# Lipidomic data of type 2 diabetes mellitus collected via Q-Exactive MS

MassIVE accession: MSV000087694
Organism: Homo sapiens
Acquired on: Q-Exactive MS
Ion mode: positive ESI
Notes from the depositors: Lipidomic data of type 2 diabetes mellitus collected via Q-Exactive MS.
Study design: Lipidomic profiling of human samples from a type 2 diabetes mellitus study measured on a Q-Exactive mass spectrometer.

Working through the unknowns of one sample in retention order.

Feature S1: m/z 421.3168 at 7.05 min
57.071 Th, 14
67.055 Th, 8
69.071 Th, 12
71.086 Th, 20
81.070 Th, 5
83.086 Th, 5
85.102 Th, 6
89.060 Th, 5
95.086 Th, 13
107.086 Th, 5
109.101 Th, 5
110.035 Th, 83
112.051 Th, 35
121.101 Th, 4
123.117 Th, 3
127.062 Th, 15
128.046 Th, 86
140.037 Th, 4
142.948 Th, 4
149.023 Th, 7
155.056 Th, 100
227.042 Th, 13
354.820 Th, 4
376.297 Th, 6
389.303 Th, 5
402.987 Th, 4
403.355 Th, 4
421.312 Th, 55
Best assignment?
Small ions: 112.051 C4H6N3O+, 110.035 C4H4N3O+, 109.101 C8H13+, 95.086 C7H11+, 85.102 C6H13+, 81.070 C6H9+, 71.086 C5H11+, 69.071 C5H9+, 67.055 C5H7+, 57.071 C4H9+.

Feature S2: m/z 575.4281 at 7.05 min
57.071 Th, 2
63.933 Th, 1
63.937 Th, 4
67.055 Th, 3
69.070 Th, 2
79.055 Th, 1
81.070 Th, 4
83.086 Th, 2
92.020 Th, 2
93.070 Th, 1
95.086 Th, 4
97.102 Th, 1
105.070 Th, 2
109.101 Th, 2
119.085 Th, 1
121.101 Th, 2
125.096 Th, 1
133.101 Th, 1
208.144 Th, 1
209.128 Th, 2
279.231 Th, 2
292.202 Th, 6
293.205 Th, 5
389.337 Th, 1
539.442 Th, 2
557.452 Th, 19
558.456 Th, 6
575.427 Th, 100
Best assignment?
Small ions: 121.101 C9H13+, 119.085 C9H11+, 109.101 C8H13+, 105.070 C8H9+, 95.086 C7H11+, 93.070 C7H9+, 83.086 C6H11+, 81.070 C6H9+, 69.070 C5H9+, 67.055 C5H7+.

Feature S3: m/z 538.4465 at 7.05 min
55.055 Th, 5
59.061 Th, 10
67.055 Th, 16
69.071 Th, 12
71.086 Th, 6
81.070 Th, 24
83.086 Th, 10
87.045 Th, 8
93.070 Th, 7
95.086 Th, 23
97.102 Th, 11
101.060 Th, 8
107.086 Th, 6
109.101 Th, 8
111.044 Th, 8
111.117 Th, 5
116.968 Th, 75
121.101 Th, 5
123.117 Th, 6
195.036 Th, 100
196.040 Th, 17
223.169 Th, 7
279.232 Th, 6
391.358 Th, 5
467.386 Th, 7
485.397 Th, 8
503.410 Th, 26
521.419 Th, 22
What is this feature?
Best ion formula, uncertain: C32H60NO5+. A better scan would help confirm this. Some main peaks are unassigned, so the spectrum may be mixed.

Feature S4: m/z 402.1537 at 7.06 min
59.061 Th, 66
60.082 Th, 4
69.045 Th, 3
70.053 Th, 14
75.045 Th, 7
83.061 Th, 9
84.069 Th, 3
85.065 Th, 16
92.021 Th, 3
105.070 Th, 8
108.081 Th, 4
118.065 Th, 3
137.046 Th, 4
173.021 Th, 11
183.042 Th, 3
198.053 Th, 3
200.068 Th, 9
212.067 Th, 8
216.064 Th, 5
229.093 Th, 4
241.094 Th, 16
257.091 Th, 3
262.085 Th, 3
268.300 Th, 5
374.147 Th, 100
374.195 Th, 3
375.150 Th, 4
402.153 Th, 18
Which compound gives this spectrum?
Small ions: 105.070 C8H9+, 85.065 C5H9O+, 83.061 C4H7N2+, 75.045 C3H7O2+.

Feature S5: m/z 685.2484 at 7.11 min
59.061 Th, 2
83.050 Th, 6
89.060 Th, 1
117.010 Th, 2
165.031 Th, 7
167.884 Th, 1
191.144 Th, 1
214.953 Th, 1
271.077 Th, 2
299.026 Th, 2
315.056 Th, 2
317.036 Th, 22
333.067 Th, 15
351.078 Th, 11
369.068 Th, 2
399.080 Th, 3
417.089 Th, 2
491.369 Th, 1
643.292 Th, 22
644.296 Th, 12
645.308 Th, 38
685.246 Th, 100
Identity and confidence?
Small ions: 83.050 C5H7O+, 59.061 C2H7N2+.

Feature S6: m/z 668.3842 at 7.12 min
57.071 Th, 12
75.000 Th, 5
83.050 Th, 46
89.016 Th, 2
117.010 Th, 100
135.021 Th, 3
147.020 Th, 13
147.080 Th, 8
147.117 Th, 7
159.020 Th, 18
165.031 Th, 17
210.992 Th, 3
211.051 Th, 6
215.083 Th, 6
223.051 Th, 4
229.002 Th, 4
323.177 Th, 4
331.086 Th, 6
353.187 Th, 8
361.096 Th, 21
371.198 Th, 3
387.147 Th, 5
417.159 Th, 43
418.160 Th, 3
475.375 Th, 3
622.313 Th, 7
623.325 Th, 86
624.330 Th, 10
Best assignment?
Small ions: 147.117 C11H15+, 147.080 C10H11O+, 83.050 C5H7O+.

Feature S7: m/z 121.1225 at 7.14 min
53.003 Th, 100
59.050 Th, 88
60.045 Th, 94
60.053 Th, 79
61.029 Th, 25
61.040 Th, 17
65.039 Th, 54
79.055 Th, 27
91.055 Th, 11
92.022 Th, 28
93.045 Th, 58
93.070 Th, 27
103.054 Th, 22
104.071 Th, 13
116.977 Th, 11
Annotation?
No confident match or formula.

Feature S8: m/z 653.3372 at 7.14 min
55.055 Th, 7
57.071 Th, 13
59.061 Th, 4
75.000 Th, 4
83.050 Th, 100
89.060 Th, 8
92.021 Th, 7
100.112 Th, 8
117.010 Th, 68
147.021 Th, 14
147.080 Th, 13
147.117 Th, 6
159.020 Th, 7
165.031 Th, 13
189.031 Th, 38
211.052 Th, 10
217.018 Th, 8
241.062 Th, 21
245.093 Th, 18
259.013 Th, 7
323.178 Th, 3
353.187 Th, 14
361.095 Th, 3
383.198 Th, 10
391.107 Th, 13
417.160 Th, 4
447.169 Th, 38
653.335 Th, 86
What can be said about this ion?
Small ions: 147.117 C11H15+, 100.112 C6H14N+, 89.060 C4H9O2+, 83.050 C5H7O+.

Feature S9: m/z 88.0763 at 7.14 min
70.066 Th, 30 "C4H8N+ (H2O lost)"
71.050 Th, 1
72.045 Th, 12 "C3H6NO+ (CH4 lost)"
72.081 Th, 2
72.999 Th, 2
88.076 Th, 100 "precursor"
What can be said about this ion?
Likely formula C4H9NO ([M+H]+, ion C4H10NO+). (p = 0.83)

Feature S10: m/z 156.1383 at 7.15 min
58.066 Th, 100 "C3H8N+ (C6H10O lost)"
73.077 Th, 7
74.060 Th, 4
81.070 Th, 2
83.086 Th, 2
92.020 Th, 8
95.086 Th, 2
96.081 Th, 7 "C6H10N+ (C3H8O lost)"
97.065 Th, 2
97.077 Th, 2
98.097 Th, 83 "C6H12N+ (C3H6O lost)"
99.081 Th, 2
114.091 Th, 2
114.953 Th, 17
128.968 Th, 4
156.138 Th, 64 "precursor"
What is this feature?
[M+H]+ of C9H17NO; best candidate, uncertain: Triacetonamine, CC1(C)CC(=O)CC(C)(C)N1. (p = 0.66).
Structure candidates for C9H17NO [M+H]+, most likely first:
- Triacetonamine, CC1(C)CC(=O)CC(C)(C)N1, p=0.66
- something else, p=0.34

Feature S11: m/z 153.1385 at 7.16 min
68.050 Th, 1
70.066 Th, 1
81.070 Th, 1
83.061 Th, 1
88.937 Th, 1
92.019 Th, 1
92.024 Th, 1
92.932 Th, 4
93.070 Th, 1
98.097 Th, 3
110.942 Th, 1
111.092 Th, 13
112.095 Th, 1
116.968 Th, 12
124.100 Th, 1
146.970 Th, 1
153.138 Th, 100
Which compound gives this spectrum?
Composition C9H17N2+; not identified further.

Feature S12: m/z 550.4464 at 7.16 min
67.055 Th, 27 "C5H7+"
69.071 Th, 23 "C5H9+"
81.071 Th, 54 "C6H9+"
83.086 Th, 21 "C6H11+"
93.070 Th, 34 "C7H9+"
95.086 Th, 42 "C7H11+"
97.102 Th, 15 "C7H13+"
99.044 Th, 14 "C5H7O2+"
105.070 Th, 21 "C8H9+"
107.086 Th, 15 "C8H11+"
109.102 Th, 32 "C8H13+"
119.086 Th, 31 "C9H11+"
121.101 Th, 12 "C9H13+"
123.117 Th, 12 "C9H15+"
131.085 Th, 14 "C10H11+"
133.102 Th, 14 "C10H13+"
135.117 Th, 15 "C10H15+"
145.101 Th, 10 "C11H13+"
147.116 Th, 9 "C11H15+"
157.101 Th, 14 "C12H13+"
161.132 Th, 11
163.148 Th, 13 "C12H19+"
367.262 Th, 12
419.315 Th, 11
465.371 Th, 46
483.386 Th, 10 "C32H51O3+ (CH9NO2 lost)"
497.400 Th, 9 "C33H53O3+ (2 H2O + NH3 lost)"
515.410 Th, 100 "C33H55O4+ (H2O + NH3 lost)"
Identity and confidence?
Likely formula C33H56O5 ([M+NH4]+, ion C33H60NO5+). (p = 0.77)

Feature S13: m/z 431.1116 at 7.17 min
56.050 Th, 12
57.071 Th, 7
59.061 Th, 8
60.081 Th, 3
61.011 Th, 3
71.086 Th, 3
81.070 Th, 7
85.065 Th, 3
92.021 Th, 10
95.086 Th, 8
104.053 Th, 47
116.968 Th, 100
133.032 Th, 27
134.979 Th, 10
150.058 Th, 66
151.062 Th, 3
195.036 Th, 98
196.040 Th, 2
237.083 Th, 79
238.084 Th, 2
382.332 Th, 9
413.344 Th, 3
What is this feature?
Small ions: 95.086 C7H11+, 81.070 C6H9+, 57.071 C4H9+.

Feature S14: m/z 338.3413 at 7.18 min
55.055 Th, 12 "C4H7+"
57.071 Th, 20 "C4H9+"
67.055 Th, 12 "C5H7+"
69.071 Th, 38 "C5H9+"
71.086 Th, 16 "C5H11+"
81.071 Th, 19 "C6H9+"
83.086 Th, 37 "C6H11+"
85.102 Th, 11 "C6H13+"
93.070 Th, 9 "C7H9+"
95.086 Th, 23 "C7H11+"
97.065 Th, 8 "C6H9O+"
97.102 Th, 31 "C7H13+"
100.076 Th, 8 "C5H10NO+"
107.086 Th, 8 "C8H11+"
109.101 Th, 11 "C8H13+"
111.081 Th, 8 "C7H11O+"
111.117 Th, 13 "C8H15+"
114.092 Th, 10 "C6H12NO+"
121.101 Th, 11 "C9H13+"
123.024 Th, 4
125.096 Th, 4 "C8H13O+"
135.117 Th, 13 "C10H15+"
139.111 Th, 4 "C9H15O+ (C13H29N lost)"
149.133 Th, 5 "C11H17+ (C11H27NO lost)"
294.315 Th, 4
303.304 Th, 9 "C22H39+ (H2O + NH3 lost)"
321.314 Th, 20
338.341 Th, 100 "precursor"
What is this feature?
Likely formula C22H43NO ([M+H]+, ion C22H44NO+). Class: Fatty Acyls. (p = 0.93)

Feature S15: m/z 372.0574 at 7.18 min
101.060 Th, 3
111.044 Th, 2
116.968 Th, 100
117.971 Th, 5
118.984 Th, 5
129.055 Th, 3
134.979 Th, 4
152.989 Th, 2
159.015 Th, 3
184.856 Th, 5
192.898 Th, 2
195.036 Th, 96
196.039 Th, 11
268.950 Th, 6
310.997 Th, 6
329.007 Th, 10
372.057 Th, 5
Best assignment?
Unknown.

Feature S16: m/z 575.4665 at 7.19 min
63.937 Th, 15
67.055 Th, 73 "C5H7+"
69.071 Th, 49 "C5H9+"
79.055 Th, 19 "C6H7+"
81.070 Th, 88 "C6H9+"
83.086 Th, 33 "C6H11+"
93.070 Th, 61 "C7H9+"
95.086 Th, 79 "C7H11+"
97.065 Th, 11 "C6H9O+"
97.101 Th, 39 "C7H13+"
107.086 Th, 46 "C8H11+"
109.101 Th, 48 "C8H13+"
119.085 Th, 29 "C9H11+"
121.101 Th, 48 "C9H13+"
123.116 Th, 26 "C9H15+"
131.085 Th, 19 "C10H11+"
133.101 Th, 12 "C10H13+"
135.116 Th, 13
139.111 Th, 13 "C9H15O+"
147.116 Th, 23
173.131 Th, 12
279.230 Th, 28
382.438 Th, 20
389.340 Th, 12
403.359 Th, 16 "C27H47O2+ (C9H16O3 lost)"
461.356 Th, 26
539.438 Th, 12
557.456 Th, 100 "C36H61O4+ (H2O lost)"
Best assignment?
Best ion formula, uncertain: C36H63O5+. Class: Glycerolipids. (p = 0.86)

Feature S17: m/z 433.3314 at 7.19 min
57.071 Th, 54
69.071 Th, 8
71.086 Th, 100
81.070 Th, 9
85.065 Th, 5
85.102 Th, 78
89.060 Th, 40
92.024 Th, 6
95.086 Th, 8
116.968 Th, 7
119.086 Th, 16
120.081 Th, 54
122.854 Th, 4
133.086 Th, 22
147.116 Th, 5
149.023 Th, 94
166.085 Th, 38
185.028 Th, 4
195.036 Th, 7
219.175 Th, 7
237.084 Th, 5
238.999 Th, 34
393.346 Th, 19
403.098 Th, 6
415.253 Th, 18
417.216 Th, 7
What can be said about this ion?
Small ions: 133.086 C6H13O3+, 120.081 C8H10N+, 119.086 C9H11+, 95.086 C7H11+, 89.060 C4H9O2+, 85.102 C6H13+, 81.070 C6H9+, 71.086 C5H11+, 69.071 C5H9+. Commonly read as 133.086 (polyethylene glycol unit), 120.081 (phenylalanine immonium), 89.060 (polyethylene glycol unit), though other structures fit.

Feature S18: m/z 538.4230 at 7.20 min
57.071 Th, 2
59.061 Th, 3
60.082 Th, 7 "C3H10N+"
67.055 Th, 4
69.070 Th, 3
71.086 Th, 2
81.070 Th, 5 "C6H9+"
83.086 Th, 2
86.097 Th, 18 "C5H12N+"
92.021 Th, 3
95.086 Th, 4 "C7H11+"
104.107 Th, 100 "C5H14NO+"
105.111 Th, 2
109.101 Th, 3
111.044 Th, 3
121.101 Th, 2
125.000 Th, 11 "C2H6O4P+"
184.073 Th, 20 "C5H15NO4P+"
195.037 Th, 3
521.420 Th, 3
538.423 Th, 36 "precursor"
Best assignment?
Likely formula C28H60NO6P ([M+H]+, ion C28H61NO6P+). Class: Glycerophospholipids. (p = 0.86)

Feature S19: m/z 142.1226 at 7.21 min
58.066 Th, 42 "C3H8N+ (C5H8O lost)"
60.045 Th, 3
71.061 Th, 7
72.045 Th, 8 "C3H6NO+ (C5H10 lost)"
83.086 Th, 7 "C6H11+ (C2H5NO lost)"
84.081 Th, 100 "C5H10N+ (C3H6O lost)"
85.085 Th, 3
92.019 Th, 3
92.025 Th, 3
100.112 Th, 6 "C6H14N+ (C2H2O lost)"
142.123 Th, 63 "precursor"
Identity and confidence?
Likely formula C8H15NO ([M+H]+, ion C8H16NO+). (p = 0.72)
